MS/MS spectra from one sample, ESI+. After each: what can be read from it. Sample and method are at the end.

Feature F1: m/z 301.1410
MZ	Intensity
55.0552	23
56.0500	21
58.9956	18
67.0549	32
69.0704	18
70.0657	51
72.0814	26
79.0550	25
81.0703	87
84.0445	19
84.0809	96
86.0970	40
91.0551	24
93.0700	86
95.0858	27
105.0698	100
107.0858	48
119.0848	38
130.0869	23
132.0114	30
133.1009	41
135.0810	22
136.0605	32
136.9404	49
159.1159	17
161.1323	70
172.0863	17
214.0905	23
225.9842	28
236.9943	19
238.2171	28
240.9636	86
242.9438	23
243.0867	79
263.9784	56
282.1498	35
Low-mass fragments fit 135.0810 C9H11O+, 130.0869 C6H12NO2+, 107.0858 C8H11+, 105.0698 C8H9+, 95.0858 C7H11+, 93.0700 C7H9+, 91.0551 C7H7+, 86.0970 C5H12N+, 84.0809 C5H10N+, 84.0445 C4H6NO+, 81.0703 C6H9+, 79.0550 C6H7+, 72.0814 C4H10N+, 70.0657 C4H8N+, 69.0704 C5H9+, 67.0549 C5H7+, 56.0500 C3H6N+. Often a marker: 91.0551 (benzyl or tropylium), 86.0970 (leucine or isoleucine immonium), 84.0809 (lysine or pipecolate immonium); isomers are possible.

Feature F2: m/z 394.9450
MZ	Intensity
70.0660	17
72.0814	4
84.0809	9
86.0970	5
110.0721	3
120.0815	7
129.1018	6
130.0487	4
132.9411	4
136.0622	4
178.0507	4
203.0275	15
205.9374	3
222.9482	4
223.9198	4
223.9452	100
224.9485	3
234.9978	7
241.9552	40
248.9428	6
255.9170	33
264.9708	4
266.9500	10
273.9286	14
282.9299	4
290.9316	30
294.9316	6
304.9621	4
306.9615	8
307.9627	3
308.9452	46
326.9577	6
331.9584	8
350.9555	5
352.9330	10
Neutral losses: C3H2O3 to 308.9452. Low-mass fragments fit 120.0815 C8H10N+, 86.0970 C5H12N+, 84.0809 C5H10N+, 70.0660 C4H8N+. Often a marker: 70.0660 (proline immonium); isomers are possible.

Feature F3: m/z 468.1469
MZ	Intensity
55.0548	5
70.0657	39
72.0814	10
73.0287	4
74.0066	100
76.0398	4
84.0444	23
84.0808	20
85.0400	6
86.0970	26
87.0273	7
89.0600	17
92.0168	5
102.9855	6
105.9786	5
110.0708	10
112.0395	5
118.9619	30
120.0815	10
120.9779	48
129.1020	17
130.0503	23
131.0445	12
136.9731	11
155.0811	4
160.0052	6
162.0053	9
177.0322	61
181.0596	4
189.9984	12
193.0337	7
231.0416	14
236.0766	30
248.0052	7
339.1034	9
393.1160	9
Low-mass fragments fit 130.0503 C5H8NO3+, 120.0815 C8H10N+, 89.0600 C4H9O2+, 86.0970 C5H12N+, 85.0400 C3H5N2O+, 84.0808 C5H10N+, 84.0444 C4H6NO+, 72.0814 C4H10N+, 70.0657 C4H8N+, 55.0548 C4H7+. Often a marker: 89.0600 (polyethylene glycol unit), 86.0970 (leucine or isoleucine immonium), 84.0808 (lysine or pipecolate immonium); isomers are possible.

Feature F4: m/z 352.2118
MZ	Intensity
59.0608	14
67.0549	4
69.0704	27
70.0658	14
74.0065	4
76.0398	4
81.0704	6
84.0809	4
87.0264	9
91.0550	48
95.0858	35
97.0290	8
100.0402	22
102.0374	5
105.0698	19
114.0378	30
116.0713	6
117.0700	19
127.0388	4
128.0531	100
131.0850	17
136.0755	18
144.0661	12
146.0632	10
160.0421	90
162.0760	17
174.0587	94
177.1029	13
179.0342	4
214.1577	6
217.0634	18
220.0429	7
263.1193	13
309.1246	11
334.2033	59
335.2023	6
Ion C19H30NO5+, likely [M+H]+ of C19H29NO5; structure open. Some main peaks are unassigned, so the spectrum may be mixed.

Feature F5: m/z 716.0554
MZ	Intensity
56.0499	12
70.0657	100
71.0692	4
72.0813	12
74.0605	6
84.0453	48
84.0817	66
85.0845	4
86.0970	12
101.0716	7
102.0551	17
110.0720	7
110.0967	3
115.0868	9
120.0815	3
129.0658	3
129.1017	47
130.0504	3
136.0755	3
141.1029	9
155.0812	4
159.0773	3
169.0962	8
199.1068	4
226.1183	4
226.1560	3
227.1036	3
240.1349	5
Low-mass fragments fit 141.1029 C7H13N2O+, 115.0868 C5H11N2O+, 110.0720 C5H8N3+, 102.0551 C4H8NO2+, 101.0716 C4H9N2O+, 86.0970 C5H12N+, 84.0817 C5H10N+, 84.0453 C4H6NO+, 74.0605 C3H8NO+, 72.0813 C4H10N+, 70.0657 C4H8N+, 56.0499 C3H6N+. Often a marker: 84.0817 (lysine or pipecolate immonium), 84.0453 (glutamate or glutamine fragment), 70.0657 (proline immonium); isomers are possible.

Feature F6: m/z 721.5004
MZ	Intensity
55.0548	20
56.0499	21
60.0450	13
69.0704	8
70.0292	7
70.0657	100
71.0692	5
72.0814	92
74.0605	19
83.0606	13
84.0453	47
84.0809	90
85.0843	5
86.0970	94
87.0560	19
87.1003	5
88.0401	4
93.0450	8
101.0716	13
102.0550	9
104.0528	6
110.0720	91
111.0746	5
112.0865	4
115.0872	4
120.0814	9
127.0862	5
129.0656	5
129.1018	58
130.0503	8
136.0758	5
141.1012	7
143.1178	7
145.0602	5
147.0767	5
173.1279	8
Low-mass fragments fit 147.0767 C5H11N2O3+, 130.0503 C5H8NO3+, 120.0814 C8H10N+, 110.0720 C5H8N3+, 102.0550 C4H8NO2+, 101.0716 C4H9N2O+, 93.0450 C5H5N2+, 87.0560 C3H7N2O+, 86.0970 C5H12N+, 84.0809 C5H10N+, 84.0453 C4H6NO+, 83.0606 C4H7N2+, 74.0605 C3H8NO+, 72.0814 C4H10N+, 70.0657 C4H8N+, 70.0292 C3H4NO+, 69.0704 C5H9+, 60.0450 C2H6NO+, 56.0499 C3H6N+, 55.0548 C4H7+. Often a marker: 110.0720 (histidine immonium), 86.0970 (leucine or isoleucine immonium), 84.0809 (lysine or pipecolate immonium); isomers are possible.

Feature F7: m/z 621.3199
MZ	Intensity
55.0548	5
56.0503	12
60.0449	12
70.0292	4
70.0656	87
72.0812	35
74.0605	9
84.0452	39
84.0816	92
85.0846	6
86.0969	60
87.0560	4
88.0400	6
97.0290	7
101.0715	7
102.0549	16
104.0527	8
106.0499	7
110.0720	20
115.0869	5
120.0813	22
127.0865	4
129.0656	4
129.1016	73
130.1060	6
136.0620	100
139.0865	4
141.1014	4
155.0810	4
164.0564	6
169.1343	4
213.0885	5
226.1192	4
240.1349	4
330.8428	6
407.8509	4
Low-mass fragments fit 136.0620 C5H6N5+, 120.0813 C8H10N+, 110.0720 C5H8N3+, 106.0499 C3H8NO3+, 102.0549 C4H8NO2+, 101.0715 C4H9N2O+, 97.0290 C5H5O2+, 88.0400 C3H6NO2+, 86.0969 C5H12N+, 84.0816 C5H10N+, 84.0452 C4H6NO+, 74.0605 C3H8NO+, 72.0812 C4H10N+, 70.0656 C4H8N+, 60.0449 C2H6NO+, 55.0548 C4H7+. Often a marker: 136.0620 (protonated adenine), 120.0813 (phenylalanine immonium), 110.0720 (histidine immonium); isomers are possible.

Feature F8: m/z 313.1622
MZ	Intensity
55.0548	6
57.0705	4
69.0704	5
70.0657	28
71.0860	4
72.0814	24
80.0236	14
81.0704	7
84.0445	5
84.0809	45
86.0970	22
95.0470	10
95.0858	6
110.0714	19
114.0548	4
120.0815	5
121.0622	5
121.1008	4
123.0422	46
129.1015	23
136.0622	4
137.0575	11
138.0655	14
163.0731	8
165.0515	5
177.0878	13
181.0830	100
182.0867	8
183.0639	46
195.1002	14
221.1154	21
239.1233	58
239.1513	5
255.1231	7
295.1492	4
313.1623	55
Low-mass fragments fit 110.0714 C5H8N3+, 95.0858 C7H11+, 86.0970 C5H12N+, 84.0809 C5H10N+, 81.0704 C6H9+, 72.0814 C4H10N+, 70.0657 C4H8N+, 55.0548 C4H7+. Often a marker: 110.0714 (histidine immonium), 86.0970 (leucine or isoleucine immonium), 84.0809 (lysine or pipecolate immonium); isomers are possible.

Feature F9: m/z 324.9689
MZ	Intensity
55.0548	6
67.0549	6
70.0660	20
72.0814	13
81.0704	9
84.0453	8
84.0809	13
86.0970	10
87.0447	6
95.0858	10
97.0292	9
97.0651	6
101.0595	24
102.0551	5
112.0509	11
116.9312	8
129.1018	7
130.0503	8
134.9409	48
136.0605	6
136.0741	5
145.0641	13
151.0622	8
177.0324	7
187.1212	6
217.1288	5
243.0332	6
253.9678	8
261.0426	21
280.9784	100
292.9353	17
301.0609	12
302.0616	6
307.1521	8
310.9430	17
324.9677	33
Low-mass fragments fit 112.0509 C4H6N3O+, 102.0551 C4H8NO2+, 97.0651 C6H9O+, 97.0292 C5H5O2+, 95.0858 C7H11+, 87.0447 C4H7O2+, 86.0970 C5H12N+, 84.0809 C5H10N+, 84.0453 C4H6NO+, 81.0704 C6H9+, 72.0814 C4H10N+, 70.0660 C4H8N+, 67.0549 C5H7+, 55.0548 C4H7+. Often a marker: 70.0660 (proline immonium); isomers are possible.

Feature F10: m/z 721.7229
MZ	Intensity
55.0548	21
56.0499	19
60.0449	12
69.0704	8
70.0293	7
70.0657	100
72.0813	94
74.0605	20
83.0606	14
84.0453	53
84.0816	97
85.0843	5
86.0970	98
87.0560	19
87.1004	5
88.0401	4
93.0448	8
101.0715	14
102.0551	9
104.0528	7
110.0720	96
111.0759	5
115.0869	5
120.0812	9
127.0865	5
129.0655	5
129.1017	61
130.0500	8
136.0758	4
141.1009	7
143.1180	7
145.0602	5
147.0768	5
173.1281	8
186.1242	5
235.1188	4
Low-mass fragments fit 130.0500 C5H8NO3+, 120.0812 C8H10N+, 110.0720 C5H8N3+, 102.0551 C4H8NO2+, 101.0715 C4H9N2O+, 93.0448 C5H5N2+, 87.0560 C3H7N2O+, 86.0970 C5H12N+, 84.0816 C5H10N+, 84.0453 C4H6NO+, 83.0606 C4H7N2+, 74.0605 C3H8NO+, 72.0813 C4H10N+, 70.0657 C4H8N+, 70.0293 C3H4NO+, 69.0704 C5H9+, 60.0449 C2H6NO+, 56.0499 C3H6N+, 55.0548 C4H7+. Often a marker: 110.0720 (histidine immonium), 86.0970 (leucine or isoleucine immonium), 84.0816 (lysine or pipecolate immonium); isomers are possible.

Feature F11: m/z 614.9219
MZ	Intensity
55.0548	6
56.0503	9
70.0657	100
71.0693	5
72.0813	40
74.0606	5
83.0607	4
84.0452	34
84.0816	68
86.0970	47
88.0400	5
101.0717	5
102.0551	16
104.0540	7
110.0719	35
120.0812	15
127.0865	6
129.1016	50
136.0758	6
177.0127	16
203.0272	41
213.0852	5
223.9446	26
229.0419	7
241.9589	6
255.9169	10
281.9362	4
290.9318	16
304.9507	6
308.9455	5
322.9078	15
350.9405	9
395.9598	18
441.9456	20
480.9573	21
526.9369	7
Low-mass fragments fit 120.0812 C8H10N+, 110.0719 C5H8N3+, 102.0551 C4H8NO2+, 101.0717 C4H9N2O+, 86.0970 C5H12N+, 84.0816 C5H10N+, 84.0452 C4H6NO+, 72.0813 C4H10N+, 70.0657 C4H8N+, 56.0503 C3H6N+, 55.0548 C4H7+. Often a marker: 110.0719 (histidine immonium), 86.0970 (leucine or isoleucine immonium), 84.0816 (lysine or pipecolate immonium); isomers are possible.

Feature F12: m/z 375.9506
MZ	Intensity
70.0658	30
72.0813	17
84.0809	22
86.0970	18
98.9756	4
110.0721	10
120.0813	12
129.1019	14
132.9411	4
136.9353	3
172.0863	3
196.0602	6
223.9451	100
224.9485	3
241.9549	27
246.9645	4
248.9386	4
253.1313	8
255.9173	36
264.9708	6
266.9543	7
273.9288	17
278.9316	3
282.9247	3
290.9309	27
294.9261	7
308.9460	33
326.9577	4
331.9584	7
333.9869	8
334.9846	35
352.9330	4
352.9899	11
Low-mass fragments fit 120.0813 C8H10N+, 110.0721 C5H8N3+, 86.0970 C5H12N+, 84.0809 C5H10N+, 72.0813 C4H10N+, 70.0658 C4H8N+. Often a marker: 86.0970 (leucine or isoleucine immonium), 84.0809 (lysine or pipecolate immonium), 70.0658 (proline immonium); isomers are possible.

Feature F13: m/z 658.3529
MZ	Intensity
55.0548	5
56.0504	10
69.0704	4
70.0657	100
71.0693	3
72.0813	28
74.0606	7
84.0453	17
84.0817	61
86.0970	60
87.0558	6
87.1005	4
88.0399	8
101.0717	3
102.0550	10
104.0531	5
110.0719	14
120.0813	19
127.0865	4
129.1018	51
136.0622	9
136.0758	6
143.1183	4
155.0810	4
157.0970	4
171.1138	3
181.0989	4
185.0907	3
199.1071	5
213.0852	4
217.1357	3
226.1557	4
Low-mass fragments fit 136.0622 C5H6N5+, 120.0813 C8H10N+, 110.0719 C5H8N3+, 102.0550 C4H8NO2+, 88.0399 C3H6NO2+, 87.0558 C3H7N2O+, 86.0970 C5H12N+, 84.0817 C5H10N+, 84.0453 C4H6NO+, 74.0606 C3H8NO+, 72.0813 C4H10N+, 70.0657 C4H8N+. Often a marker: 120.0813 (phenylalanine immonium), 86.0970 (leucine or isoleucine immonium), 84.0817 (lysine or pipecolate immonium); isomers are possible.

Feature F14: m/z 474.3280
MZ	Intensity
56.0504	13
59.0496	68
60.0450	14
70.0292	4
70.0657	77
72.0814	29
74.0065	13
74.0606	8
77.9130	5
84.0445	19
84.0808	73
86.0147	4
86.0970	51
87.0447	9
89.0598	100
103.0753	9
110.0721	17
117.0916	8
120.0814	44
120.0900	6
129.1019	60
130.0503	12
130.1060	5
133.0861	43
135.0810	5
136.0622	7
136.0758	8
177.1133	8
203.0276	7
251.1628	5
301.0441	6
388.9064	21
Tentative composition C22H44N5O6+. This spectrum alone may not be enough to confirm it.
Peaks:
- m/z 56.0504 C3H6N+
- m/z 59.0496 C3H7O+
- m/z 60.0450 C2H6NO+
- m/z 70.0292 C3H4NO+
- m/z 70.0657 C4H8N+
- m/z 72.0814 C4H10N+
- m/z 74.0606 C3H8NO+
- m/z 84.0445 C4H6NO+
- m/z 84.0808 C5H10N+
- m/z 86.0970 C5H12N+
- m/z 87.0447 C4H7O2+
- m/z 103.0753 C5H11O2+
- m/z 110.0721 C5H8N3+
- m/z 117.0916 C6H13O2+
- m/z 120.0814 C8H10N+
- m/z 129.1019 C6H13N2O+
- m/z 130.0503 C5H8NO3+
- m/z 135.0810 C9H11O+
- m/z 136.0622 C5H6N5+
- m/z 136.0758 C8H10NO+

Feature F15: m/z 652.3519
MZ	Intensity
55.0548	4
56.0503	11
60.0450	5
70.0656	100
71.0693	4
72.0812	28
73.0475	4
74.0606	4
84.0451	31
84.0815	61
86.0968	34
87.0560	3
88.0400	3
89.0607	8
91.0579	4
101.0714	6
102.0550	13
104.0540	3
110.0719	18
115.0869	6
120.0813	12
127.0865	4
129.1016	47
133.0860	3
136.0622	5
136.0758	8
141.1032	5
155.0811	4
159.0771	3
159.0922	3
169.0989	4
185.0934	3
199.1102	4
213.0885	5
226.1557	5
Tentative composition C30H54NO14+. This spectrum alone may not be enough to confirm it.
Peaks:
- m/z 55.0548 C4H7+
- m/z 89.0607 C4H9O2+

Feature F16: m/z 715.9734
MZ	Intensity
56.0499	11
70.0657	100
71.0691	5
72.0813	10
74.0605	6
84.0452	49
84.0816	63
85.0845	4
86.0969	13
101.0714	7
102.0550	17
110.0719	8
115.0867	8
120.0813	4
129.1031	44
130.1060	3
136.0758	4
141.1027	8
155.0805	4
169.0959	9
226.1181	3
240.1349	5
Low-mass fragments fit 141.1027 C7H13N2O+, 129.1031 C6H13N2O+, 115.0867 C5H11N2O+, 110.0719 C5H8N3+, 102.0550 C4H8NO2+, 101.0714 C4H9N2O+, 86.0969 C5H12N+, 84.0816 C5H10N+, 84.0452 C4H6NO+, 74.0605 C3H8NO+, 72.0813 C4H10N+, 70.0657 C4H8N+, 56.0499 C3H6N+. Often a marker: 84.0816 (lysine or pipecolate immonium), 84.0452 (glutamate or glutamine fragment), 70.0657 (proline immonium); isomers are possible.

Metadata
Source given for the study: Rattus norvegicus
MS platform: Thermo Q Exactive HF-X Orbitrap
Sample metadata: method: positive ion mode, reversed phase HSS T3; chromatography: Reversed phase; ACQUITY UPLC HSS T3 (100 x 2.1mm,1.8um); material: Rat H9C2 cell line
Dataset: The metabolic effects of succinylation and desuccinylation of HADHB at lysine 292
